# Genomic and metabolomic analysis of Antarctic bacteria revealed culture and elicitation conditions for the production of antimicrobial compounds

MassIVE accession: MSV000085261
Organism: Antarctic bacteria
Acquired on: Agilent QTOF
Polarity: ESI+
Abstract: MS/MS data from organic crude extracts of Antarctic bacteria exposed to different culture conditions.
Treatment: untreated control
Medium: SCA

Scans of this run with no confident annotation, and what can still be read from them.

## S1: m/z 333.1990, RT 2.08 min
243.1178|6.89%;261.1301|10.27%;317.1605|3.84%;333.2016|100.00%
Ion formula probably C18H30NaO4+. This ion alone may not settle the call.

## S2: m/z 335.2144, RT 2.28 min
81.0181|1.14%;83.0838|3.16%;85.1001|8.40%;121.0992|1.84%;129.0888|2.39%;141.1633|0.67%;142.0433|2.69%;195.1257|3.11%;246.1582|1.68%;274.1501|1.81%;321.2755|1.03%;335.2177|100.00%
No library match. Formula: undetermined. Low-mass fragments fit 141.1633 C10H21+, 85.1001 C6H13+, 83.0838 C6H11+.

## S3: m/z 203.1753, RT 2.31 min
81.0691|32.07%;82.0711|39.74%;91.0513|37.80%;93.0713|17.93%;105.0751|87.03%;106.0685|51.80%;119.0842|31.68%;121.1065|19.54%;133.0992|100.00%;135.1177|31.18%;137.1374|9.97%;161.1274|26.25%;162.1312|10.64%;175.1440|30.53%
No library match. Formula: undetermined. Mass differences fit C2H4 to 175.1440, C3H6 to 161.1274.

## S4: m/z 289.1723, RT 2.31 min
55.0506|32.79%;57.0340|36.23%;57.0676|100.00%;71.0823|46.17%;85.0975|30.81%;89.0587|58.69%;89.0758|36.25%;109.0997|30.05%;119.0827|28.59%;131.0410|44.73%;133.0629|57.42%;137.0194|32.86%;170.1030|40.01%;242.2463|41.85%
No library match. Formula: undetermined. Low-mass fragments fit 89.0587 C4H9O2+, 57.0340 C3H5O+. Possible markers: 89.0587 (polyethylene glycol unit).

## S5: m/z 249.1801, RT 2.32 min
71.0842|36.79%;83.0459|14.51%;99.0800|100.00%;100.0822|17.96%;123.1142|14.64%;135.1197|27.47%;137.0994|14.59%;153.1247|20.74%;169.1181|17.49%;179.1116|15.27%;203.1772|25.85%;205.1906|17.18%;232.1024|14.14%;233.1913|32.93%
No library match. Formula: undetermined. Mass differences fit CO2 to 205.1906. Low-mass fragments fit 71.0842 C5H11+.

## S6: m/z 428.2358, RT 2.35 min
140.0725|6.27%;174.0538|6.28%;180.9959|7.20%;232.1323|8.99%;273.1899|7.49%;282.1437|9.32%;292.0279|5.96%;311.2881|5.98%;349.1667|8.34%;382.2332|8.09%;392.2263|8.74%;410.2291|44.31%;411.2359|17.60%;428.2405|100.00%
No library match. Candidate ion formulas, none certain: C20H34N3O7+ (score 0.53, explains 70%). The first would be C20H33N3O7 as [M+H]+. If C20H34N3O7+: main product ions: 410.2291 C20H32N3O6+, 382.2332 C19H32N3O5+, 349.1667 C19H25O6+, 282.1437 C13H20N3O4+, 232.1323 C14H18NO2+, 174.0538 C10H8NO2+. Mass differences fit CH2O2 to 382.2332.

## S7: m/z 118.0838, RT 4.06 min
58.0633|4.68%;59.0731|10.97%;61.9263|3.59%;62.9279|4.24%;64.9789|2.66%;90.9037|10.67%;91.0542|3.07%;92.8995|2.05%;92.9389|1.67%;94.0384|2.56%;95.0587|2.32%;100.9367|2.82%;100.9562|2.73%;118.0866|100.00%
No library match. Formula: undetermined. Mass differences fit C2H4O2 to 58.0633. Low-mass fragments fit 58.0633 C3H8N+.
